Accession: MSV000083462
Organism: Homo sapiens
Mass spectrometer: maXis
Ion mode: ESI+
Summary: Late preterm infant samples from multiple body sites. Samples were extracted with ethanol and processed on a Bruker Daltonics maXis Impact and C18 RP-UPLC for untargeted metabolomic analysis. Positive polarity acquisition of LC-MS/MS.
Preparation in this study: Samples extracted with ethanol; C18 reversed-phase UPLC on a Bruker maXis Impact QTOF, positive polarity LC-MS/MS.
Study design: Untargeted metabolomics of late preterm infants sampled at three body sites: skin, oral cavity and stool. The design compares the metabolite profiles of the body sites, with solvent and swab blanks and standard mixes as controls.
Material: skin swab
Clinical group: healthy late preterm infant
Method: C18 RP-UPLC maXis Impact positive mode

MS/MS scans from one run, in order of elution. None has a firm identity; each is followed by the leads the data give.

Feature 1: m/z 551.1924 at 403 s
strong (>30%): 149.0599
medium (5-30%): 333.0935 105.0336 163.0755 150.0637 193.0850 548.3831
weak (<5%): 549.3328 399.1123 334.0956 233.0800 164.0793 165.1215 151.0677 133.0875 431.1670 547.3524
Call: Likely formula C30H30O10 ([M+H]+, ion C30H31O10+).
Candidates for C30H30O10 [M+H]+, with the chance of each: O=C(OCCOCCOC(=O)c1ccccc1C(=O)OCCOCCOC(=O)c1ccccc1)c1ccccc1 (in silico), p=19%; not listed, p=81%
Fragment ions: m/z 105.0336 C7H5O+; m/z 149.0599 C9H9O2+; m/z 163.0755 C10H11O2+; m/z 193.0850 C11H13O3+; m/z 333.0935 C17H17O7+

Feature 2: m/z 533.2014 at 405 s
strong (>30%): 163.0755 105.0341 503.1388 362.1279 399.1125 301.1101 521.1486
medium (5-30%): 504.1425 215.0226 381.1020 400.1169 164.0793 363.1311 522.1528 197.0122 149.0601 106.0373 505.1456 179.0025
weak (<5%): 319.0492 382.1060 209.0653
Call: Tentative composition C26H26FN8O4+. This spectrum alone may not be enough to confirm it.
Candidates for C26H25FN8O4 [M+H]+, with the chance of each: C#CCN(Cc1cc2c(=O)[nH]c(C)nc2cc1C)c1ccc(C(=O)NC(CCc2nn[nH]n2)C(=O)O)c(F)c1, p=43%; not listed, p=57%

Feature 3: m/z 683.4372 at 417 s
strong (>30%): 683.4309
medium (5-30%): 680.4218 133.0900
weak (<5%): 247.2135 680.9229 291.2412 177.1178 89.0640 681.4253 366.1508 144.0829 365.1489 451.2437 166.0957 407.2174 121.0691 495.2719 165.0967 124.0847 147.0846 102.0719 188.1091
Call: Tentative composition C35H64NaO11+. A better scan would help confirm this.

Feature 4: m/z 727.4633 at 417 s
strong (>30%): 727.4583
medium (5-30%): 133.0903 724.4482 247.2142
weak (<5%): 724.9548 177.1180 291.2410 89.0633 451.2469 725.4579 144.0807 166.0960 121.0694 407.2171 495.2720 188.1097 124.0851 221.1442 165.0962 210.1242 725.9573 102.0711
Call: Tentative composition C37H68NaO12+. This ion alone may not settle the call.

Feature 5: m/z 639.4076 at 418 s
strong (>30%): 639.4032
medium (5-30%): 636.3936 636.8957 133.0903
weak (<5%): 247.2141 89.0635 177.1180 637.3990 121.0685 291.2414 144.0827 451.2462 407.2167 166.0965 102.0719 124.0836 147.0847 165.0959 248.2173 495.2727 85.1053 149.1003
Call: Tentative composition C33H60NaO10+. A better scan would help confirm this.

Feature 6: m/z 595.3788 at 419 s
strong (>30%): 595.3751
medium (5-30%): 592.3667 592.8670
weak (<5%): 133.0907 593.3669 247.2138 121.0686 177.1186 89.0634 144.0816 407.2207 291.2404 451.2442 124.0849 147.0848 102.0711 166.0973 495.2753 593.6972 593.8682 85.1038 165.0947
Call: Tentative composition C31H56NaO9+. A better scan would help confirm this.

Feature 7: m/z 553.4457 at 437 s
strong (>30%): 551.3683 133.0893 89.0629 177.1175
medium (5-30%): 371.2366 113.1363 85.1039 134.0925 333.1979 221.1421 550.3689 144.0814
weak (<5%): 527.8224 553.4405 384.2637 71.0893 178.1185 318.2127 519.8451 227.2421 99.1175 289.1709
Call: Tentative composition C28H61N2O8+. This ion alone may not settle the call. Some main peaks are unassigned, so the spectrum may be mixed.

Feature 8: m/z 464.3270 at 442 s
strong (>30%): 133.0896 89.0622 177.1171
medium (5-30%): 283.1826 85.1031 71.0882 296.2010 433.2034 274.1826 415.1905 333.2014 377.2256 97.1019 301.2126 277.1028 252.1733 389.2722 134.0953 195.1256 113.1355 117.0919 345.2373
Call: Small ions: 97.1019 C7H13+, 85.1031 C6H13+.

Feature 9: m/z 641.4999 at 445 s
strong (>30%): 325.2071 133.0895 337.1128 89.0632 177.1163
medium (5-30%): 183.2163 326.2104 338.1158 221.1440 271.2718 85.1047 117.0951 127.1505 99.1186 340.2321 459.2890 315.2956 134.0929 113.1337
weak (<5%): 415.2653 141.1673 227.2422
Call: Small ions: 113.1337 C8H17+, 99.1186 C7H15+.

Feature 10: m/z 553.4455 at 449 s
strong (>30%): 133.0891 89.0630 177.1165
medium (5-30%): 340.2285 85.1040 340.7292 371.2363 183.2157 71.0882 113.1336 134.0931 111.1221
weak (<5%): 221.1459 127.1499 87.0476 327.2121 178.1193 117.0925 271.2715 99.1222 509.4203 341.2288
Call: Tentative composition C28H61N2O8+. This ion alone may not settle the call.
Fragment ions: m/z 113.1336 C8H17+; m/z 117.0925 C6H13O2+; m/z 127.1499 C9H19+; m/z 327.2121 C13H31N2O7+; m/z 371.2363 C15H35N2O8+

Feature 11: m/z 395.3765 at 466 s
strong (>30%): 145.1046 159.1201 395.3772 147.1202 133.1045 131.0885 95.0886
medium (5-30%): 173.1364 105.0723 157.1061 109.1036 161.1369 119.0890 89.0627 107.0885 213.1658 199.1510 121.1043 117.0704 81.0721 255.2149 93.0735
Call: Small ions: 117.0704 C9H9+.

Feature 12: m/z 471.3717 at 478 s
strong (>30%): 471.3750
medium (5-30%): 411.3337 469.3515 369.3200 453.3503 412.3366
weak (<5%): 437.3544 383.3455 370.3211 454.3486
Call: Ranked ion formulas (unconfirmed): C28H47N4O2+, score 0.34.

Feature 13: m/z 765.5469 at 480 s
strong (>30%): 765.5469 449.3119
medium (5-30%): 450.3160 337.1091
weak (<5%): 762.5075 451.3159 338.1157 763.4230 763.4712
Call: Tentative composition C42H79NaO8P+. This ion alone may not settle the call.

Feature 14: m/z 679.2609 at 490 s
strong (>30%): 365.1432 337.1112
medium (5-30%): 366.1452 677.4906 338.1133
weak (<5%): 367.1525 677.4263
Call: Ranked ion formulas (unconfirmed): C33H43O15+, score 0.35.

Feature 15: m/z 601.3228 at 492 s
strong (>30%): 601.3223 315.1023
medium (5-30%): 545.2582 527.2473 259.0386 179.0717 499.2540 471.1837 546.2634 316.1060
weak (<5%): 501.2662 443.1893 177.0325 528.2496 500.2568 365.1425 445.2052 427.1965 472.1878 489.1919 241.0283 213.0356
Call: Losses from the precursor: C4H8 to 545.2582. Ranked ion formulas (unconfirmed): C30H49O12+, score 0.37.

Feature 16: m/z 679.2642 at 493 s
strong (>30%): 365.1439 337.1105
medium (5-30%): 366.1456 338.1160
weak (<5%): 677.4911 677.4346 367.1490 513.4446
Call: Ranked ion formulas (unconfirmed): C33H43O15+, score 0.19.

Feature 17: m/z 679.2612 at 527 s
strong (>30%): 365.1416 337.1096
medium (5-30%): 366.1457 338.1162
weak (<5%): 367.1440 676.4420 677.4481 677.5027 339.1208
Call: Ranked ion formulas (unconfirmed): C33H43O15+, score 0.32.

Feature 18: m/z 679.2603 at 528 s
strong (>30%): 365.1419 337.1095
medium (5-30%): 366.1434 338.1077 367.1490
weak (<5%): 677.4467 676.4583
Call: Ranked ion formulas (unconfirmed): C33H43O15+, score 0.35.

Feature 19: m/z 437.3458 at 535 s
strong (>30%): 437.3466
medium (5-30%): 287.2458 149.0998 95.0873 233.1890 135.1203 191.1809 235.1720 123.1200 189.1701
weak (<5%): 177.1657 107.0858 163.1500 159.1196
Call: Likely formula C30H44O2 ([M+H]+, ion C30H45O2+). A better scan would help confirm this.
Candidates for C30H44O2 [M+H]+, with the chance of each: CC1CCC2(C)CCC3(C)C(=CC(=O)C4C5(C)C=CC(=O)C(C)(C)C5CCC43C)C2C1C (in silico), p=10%; CC1(C)CCC2(C)CCC3(C)C(=CC(=O)C4C5(C)C=CC(=O)C(C)(C)C5CCC43C)C2C1 (in silico), p=9%; not listed, p=81%
Fragment ions: m/z 95.0873 C7H11+; m/z 107.0858 C8H11+; m/z 163.1500 C12H19+; m/z 177.1657 C13H21+; m/z 191.1809 C14H23+; m/z 233.1890 C16H25O+; m/z 235.1720 C15H23O2+; m/z 437.3466 precursor

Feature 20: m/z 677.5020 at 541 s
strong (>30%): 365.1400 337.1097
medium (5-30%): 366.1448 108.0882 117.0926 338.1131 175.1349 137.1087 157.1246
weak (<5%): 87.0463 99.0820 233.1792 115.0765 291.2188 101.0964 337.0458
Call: Tentative composition C37H70N2NaO7+. A better scan would help confirm this.

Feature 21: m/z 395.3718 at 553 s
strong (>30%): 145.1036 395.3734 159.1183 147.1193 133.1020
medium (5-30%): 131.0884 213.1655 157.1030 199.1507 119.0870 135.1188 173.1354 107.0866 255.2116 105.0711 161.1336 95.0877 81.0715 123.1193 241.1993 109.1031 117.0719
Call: Small ions: 107.0866 C8H11+, 81.0715 C6H9+.

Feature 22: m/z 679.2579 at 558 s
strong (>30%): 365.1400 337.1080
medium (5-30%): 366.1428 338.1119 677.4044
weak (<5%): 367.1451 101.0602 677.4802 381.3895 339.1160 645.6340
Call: Ranked ion formulas (unconfirmed): C33H43O15+, score 0.29.
